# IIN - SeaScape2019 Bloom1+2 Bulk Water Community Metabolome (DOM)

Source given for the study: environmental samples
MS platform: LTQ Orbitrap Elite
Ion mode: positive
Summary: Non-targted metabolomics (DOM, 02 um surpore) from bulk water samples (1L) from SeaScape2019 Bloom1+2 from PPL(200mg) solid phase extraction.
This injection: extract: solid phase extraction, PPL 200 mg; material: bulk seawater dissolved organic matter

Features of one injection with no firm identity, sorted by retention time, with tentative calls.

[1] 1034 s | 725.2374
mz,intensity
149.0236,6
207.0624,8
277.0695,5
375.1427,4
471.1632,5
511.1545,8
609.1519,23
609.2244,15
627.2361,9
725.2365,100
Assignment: Ion formula probably C35H42NaO15+.

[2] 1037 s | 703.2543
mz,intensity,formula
149.0229,35,C8H5O3+
255.0831,100,C10H16NaO6+
295.1172,41,C15H19O6+
353.0830,45,C14H18NaO9+
353.1564,36,C16H26NaO7+
391.1350,41,C18H24NaO8+
471.1586,25,
489.1720,37,C23H30NaO10+
587.1746,31,
703.2517,96,C33H44NaO15+ precursor
Assignment: Ion C33H44NaO15+, likely [M+Na]+ of C33H44O15; structure open. (p = 0.77)

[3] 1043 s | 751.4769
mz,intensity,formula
149.0234,1,C8H5O3+
193.0502,1,
207.0655,1,
345.1883,1,
443.2581,1,
501.3057,1,C25H46N2O6P+
512.3526,1,
679.4576,22,C41H64N2O4P+ (loss of C3H4O2)
680.4605,6,
751.4784,100,C44H68N2O6P+ precursor
Assignment: Ion formula probably C44H68N2O6P+. A better scan would help confirm this. (p = 0.72)

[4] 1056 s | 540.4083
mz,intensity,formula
57.0332,42,C3H5O+
59.0488,13,C3H7O+
81.0694,9,C6H9+
97.0645,4,
99.0800,31,C6H11O+
101.0956,6,C6H13O+
115.0749,30,C6H11O2+
117.0906,16,C6H13O2+
157.1220,100,C9H17O2+
175.1312,4,
Assignment: Ion C27H58NO9+, likely [M+NH4]+ of C27H54O9; structure open. (p = 0.89).
Possible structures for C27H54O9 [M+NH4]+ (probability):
0.19 C=CCOCC(C)OCC(C)OCC(C)OCC(C)OCC(C)OCC(C)OCC(C)OCC(C)O (in silico)
0.03 C=CCOC(C)COC(C)COC(C)COC(C)COC(C)COC(C)COC(C)COC(C)CO (in silico)
0.78 not listed

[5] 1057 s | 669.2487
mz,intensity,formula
289.0679,5,C13H14NaO6+
305.0988,39,C14H18NaO6+
387.1405,18,C19H24NaO7+
403.1716,52,C20H28NaO7+
404.1743,4,
481.1443,5,C24H26NaO9+ (loss of C9H16O4)
553.1658,29,C27H30NaO11+ (loss of C6H12O2)
569.1960,5,C28H34NaO11+ (loss of C5H8O2)
597.2291,59,C30H38NaO11+ (loss of C3H4O2)
669.2500,100,C33H42NaO13+ precursor
Assignment: Ion formula probably C33H42NaO13+. (p = 0.60)

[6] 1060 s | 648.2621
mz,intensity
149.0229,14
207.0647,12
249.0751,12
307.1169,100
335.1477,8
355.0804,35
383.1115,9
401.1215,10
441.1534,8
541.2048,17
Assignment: Candidate ion formulas, none certain: C32H42NO13+, score 0.62. Assuming C32H42NO13+: peaks explained: 541.2048 C29H33O10+, 441.1534 C24H25O8+, 401.1215 C21H21O8+, 383.1115 C21H19O7+, 355.0804 C19H15O7+, 335.1477 C18H23O6+, 307.1169 C16H19O6+, 249.0751 C13H13O5+, 207.0647 C11H11O4+, 149.0229 C8H5O3+.

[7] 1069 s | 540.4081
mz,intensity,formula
57.0331,50,C3H5O+
59.0488,20,C3H7O+
81.0695,8,C6H9+
97.0644,5,C6H9O+
99.0799,43,C6H11O+
101.0958,7,C6H13O+
115.0749,36,C6H11O2+
117.0907,18,C6H13O2+
157.1218,100,C9H17O2+
175.1326,6,C9H19O3+
Assignment: Ion C27H58NO9+, likely [M+NH4]+ of C27H54O9; structure open. (p = 0.89).
Possible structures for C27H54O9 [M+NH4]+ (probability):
0.19 C=CCOCC(C)OCC(C)OCC(C)OCC(C)OCC(C)OCC(C)OCC(C)OCC(C)O (in silico)
0.03 C=CCOC(C)COC(C)COC(C)COC(C)COC(C)COC(C)COC(C)COC(C)CO (in silico)
0.78 not listed

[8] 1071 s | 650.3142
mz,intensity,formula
149.0229,28,C8H5O3+
163.0390,20,C9H7O3+
189.0554,16,
193.0503,16,
207.0650,24,C11H11O4+
283.0785,22,
293.1379,85,C16H21O5+
321.1337,17,
323.1119,100,C16H19O7+
441.1580,16,
Assignment: Ion formula probably C33H48NO12+. Another ion of the same compound would help confirm this. (p = 0.84)
